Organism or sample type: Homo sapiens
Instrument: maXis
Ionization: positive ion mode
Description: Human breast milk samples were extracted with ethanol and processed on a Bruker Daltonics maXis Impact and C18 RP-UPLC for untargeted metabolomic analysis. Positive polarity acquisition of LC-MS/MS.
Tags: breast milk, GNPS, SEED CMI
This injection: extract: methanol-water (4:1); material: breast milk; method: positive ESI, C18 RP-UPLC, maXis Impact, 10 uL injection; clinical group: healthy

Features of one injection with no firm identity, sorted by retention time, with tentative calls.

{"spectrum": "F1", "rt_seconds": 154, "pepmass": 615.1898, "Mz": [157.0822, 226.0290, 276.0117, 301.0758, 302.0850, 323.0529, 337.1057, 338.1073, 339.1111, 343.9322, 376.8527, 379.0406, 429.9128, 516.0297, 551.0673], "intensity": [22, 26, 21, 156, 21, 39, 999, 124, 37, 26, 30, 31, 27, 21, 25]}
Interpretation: No annotation.

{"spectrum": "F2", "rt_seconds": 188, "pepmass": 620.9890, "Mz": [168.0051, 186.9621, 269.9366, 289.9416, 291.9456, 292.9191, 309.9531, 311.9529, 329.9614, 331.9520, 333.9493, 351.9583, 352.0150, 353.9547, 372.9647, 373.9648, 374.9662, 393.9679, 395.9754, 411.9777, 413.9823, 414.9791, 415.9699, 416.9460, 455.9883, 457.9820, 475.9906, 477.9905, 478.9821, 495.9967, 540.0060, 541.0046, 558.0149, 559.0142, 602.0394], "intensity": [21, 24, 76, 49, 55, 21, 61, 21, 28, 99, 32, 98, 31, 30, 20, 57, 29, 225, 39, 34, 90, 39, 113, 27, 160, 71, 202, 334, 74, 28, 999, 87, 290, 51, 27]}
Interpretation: Reads as inorganic or metal-containing ion.

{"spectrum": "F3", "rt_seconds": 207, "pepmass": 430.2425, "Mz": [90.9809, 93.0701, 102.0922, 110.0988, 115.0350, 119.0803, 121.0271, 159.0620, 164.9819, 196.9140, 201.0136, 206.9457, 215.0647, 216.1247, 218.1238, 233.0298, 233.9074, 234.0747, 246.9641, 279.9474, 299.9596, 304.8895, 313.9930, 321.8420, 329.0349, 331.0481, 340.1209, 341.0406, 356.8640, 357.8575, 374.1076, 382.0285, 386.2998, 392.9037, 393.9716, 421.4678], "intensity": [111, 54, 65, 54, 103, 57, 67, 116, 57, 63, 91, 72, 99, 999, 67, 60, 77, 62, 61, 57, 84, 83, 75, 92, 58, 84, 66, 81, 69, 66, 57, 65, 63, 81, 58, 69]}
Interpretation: Ion formula probably C21H36NO8+. This scan alone may not settle the call.

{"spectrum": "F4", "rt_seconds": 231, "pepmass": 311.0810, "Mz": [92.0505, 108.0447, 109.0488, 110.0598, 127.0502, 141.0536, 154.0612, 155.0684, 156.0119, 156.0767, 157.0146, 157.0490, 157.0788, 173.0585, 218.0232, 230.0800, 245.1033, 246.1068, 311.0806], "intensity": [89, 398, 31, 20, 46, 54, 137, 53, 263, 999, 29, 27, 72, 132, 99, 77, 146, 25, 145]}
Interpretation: [M+H]+ of C12H14N4O4S, probably Sulfadimethoxine, COc1cc(NS(=O)(=O)c2ccc(N)cc2)nc(OC)n1. Class: Benzene and substituted derivatives.
Ranked candidates for C12H14N4O4S [M+H]+: Sulfadimethoxine, COc1cc(NS(=O)(=O)c2ccc(N)cc2)nc(OC)n1: 0.78; sulphamoprine, COc1cc(OC)nc(NS(=O)(=O)c2ccc(N)cc2)n1: 0.09; Sulfadoxine, COc1ncnc(NS(=O)(=O)c2ccc(N)cc2)c1OC: 0.05; something else: 0.08
Peak formulas, by exact mass: 311.0806 = C12H15N4O4S+ (precursor); 245.1033 = C12H13N4O2+; 218.0232 = C6H8N3O4S+; 173.0585 = C9H7N3O+•; 156.0767 = C6H10N3O2+; 156.0119 = C6H6NO2S+; 154.0612 = C6H8N3O2+; 127.0502 = C5H7N2O2+; 108.0447 = C6H6NO+; 92.0505 = C6H6N+

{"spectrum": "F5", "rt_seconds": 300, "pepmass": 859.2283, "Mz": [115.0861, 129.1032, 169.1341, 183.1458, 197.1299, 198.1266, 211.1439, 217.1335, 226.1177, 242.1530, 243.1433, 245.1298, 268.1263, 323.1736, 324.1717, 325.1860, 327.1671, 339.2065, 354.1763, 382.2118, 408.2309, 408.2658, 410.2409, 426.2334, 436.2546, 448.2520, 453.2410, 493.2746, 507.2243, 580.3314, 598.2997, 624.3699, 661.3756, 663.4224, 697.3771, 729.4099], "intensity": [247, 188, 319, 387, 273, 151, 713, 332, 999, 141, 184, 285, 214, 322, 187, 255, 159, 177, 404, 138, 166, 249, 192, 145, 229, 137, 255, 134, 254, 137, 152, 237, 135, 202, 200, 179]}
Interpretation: Fragments with one fitting formula: 169.1341 C9H17N2O+, 129.1032 C6H13N2O+, 115.0861 C5H11N2O+.

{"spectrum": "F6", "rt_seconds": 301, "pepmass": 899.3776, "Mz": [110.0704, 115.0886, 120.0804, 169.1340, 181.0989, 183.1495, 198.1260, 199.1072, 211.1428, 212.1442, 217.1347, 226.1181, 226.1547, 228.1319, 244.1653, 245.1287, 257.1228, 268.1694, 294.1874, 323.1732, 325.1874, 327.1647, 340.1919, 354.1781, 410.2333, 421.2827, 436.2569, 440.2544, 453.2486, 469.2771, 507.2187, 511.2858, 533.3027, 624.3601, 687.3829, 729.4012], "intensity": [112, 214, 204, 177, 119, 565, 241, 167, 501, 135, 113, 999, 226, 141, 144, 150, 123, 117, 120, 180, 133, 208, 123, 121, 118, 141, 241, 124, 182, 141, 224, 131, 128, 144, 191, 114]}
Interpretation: Fragments with one fitting formula: 169.1340 C9H17N2O+, 120.0804 C8H10N+. Often a marker: 120.0804 (phenylalanine immonium); isomers are possible.

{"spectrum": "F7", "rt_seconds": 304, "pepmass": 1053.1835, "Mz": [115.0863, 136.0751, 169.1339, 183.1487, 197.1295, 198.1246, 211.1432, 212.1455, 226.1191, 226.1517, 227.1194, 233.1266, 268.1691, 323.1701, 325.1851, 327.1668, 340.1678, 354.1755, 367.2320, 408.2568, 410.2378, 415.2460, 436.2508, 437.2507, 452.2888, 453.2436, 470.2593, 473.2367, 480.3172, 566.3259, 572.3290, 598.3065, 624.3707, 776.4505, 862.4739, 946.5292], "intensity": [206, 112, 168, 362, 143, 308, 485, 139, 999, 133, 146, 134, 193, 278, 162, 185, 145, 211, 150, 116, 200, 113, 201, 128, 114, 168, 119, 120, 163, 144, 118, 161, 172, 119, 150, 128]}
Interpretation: Fragments with one fitting formula: 169.1339 C9H17N2O+, 115.0863 C5H11N2O+.

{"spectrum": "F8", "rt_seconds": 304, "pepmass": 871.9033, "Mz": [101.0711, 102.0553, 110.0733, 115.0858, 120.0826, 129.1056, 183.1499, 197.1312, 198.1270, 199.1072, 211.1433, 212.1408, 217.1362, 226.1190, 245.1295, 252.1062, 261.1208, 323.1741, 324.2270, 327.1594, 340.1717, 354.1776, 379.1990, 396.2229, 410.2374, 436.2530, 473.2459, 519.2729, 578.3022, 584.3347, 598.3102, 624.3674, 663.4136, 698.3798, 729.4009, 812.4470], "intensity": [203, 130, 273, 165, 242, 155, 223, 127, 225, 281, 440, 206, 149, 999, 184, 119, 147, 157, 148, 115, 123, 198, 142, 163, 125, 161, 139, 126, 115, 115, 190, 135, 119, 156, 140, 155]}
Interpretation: Fragments with one fitting formula: 102.0553 C4H8NO2+, 101.0711 C4H9N2O+.

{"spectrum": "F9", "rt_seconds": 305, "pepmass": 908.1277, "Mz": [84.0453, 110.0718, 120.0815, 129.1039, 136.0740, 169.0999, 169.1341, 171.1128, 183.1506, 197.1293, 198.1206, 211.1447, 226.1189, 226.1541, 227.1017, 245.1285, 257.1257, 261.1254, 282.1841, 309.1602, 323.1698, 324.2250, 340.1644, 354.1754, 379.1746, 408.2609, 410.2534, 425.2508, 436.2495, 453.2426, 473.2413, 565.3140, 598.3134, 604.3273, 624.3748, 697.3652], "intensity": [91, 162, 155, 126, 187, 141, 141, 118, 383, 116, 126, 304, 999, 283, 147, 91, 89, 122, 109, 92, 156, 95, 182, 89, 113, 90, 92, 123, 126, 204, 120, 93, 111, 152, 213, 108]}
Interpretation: Fragments with one fitting formula: 169.1341 C9H17N2O+, 120.0815 C8H10N+, 84.0453 C4H6NO+. Often a marker: 120.0815 (phenylalanine immonium); isomers are possible.

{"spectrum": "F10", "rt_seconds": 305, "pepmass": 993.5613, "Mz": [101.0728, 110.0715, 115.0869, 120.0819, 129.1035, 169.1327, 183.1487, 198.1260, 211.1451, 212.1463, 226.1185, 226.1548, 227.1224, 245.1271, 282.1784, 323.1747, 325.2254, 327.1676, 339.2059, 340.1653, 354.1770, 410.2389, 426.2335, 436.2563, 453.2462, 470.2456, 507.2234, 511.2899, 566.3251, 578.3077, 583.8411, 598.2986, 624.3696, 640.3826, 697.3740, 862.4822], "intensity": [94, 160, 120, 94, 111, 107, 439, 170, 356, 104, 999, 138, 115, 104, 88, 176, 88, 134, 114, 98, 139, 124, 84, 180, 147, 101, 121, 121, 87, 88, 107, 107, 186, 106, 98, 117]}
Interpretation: Ion formula probably C46H77N10O14+.
Peak formulas, by exact mass: 340.1653 = C19H22N3O3+; 226.1548 = C11H20N3O2+; 226.1185 = C10H16N3O3+; 211.1451 = C11H19N2O2+; 183.1487 = C10H19N2O+; 120.0819 = C8H10N+; 115.0869 = C5H11N2O+; 110.0715 = C5H8N3+

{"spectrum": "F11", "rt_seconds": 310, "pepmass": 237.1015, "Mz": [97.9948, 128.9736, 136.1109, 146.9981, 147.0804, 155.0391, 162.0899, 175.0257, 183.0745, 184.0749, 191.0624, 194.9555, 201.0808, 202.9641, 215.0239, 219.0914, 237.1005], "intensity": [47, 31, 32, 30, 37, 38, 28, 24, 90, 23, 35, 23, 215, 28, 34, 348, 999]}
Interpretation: Losses from the precursor: H2O to 219.0914, 2 H2O to 201.0808.

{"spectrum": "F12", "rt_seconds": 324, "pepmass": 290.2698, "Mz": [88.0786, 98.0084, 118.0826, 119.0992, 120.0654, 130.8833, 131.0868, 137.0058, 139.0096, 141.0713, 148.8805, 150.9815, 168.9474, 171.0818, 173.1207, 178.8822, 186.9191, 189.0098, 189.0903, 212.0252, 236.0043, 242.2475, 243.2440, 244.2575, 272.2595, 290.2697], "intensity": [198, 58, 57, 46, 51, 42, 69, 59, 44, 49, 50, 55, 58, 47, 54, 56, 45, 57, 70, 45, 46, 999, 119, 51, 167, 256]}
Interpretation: Ion formula probably C16H36NO3+.
Peak formulas, by exact mass: 290.2697 = C16H36NO3+ (precursor); 272.2595 = C16H34NO2+; 242.2475 = C15H32NO+; 120.0654 = C4H10NO3+

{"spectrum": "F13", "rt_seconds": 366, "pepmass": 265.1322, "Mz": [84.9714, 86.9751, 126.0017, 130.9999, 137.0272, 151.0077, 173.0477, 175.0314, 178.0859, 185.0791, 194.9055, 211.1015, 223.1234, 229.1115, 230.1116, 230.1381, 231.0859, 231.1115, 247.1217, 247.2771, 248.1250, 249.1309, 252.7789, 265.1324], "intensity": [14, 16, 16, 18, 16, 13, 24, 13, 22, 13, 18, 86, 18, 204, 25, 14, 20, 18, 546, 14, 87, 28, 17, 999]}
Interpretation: Ion formula probably C17H17N2O+. This scan alone may not settle the call.

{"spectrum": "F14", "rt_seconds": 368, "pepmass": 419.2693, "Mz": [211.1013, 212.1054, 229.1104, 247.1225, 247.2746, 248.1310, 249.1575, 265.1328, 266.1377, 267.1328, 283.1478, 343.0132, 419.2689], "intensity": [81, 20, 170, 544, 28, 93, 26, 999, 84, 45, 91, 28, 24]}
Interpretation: Formula candidates: C27H35N2O2+ (47% of fragment height).

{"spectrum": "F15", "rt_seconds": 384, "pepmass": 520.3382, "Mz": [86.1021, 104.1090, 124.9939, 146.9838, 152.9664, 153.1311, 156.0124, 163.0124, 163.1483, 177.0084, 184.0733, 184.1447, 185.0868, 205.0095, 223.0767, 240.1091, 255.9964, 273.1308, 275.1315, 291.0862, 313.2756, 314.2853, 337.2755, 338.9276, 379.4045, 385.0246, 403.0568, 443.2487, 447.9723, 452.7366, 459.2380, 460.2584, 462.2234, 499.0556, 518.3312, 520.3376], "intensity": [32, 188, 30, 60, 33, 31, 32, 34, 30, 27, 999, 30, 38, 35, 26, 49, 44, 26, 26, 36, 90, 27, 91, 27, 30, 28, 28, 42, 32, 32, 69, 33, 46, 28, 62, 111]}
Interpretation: A weak lead: LPC 18:2, C26H50NO7P, [M+H]+.
Peak formulas, by exact mass: 337.2755 = C21H37O3+; 313.2756 = C19H37O3+; 184.0733 = C5H15NO4P+; 146.9838 = C4H4O4P+

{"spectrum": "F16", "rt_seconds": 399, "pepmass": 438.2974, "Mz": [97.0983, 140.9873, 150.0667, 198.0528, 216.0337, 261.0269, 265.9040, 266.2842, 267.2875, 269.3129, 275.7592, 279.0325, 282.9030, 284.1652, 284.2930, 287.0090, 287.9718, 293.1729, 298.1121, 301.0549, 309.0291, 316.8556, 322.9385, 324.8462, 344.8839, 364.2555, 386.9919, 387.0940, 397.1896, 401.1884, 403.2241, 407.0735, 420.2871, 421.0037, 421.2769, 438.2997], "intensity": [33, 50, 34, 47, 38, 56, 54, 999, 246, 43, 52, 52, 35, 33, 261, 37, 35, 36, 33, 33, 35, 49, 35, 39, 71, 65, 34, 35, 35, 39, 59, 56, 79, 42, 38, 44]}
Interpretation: A weak lead: LPE O-16:1, C21H44NO6P, [M+H]+.
Peak formulas, by exact mass: 438.2997 = C21H45NO6P+ (precursor); 420.2871 = C21H43NO5P+; 266.2842 = C18H36N+; 198.0528 = C5H13NO5P+
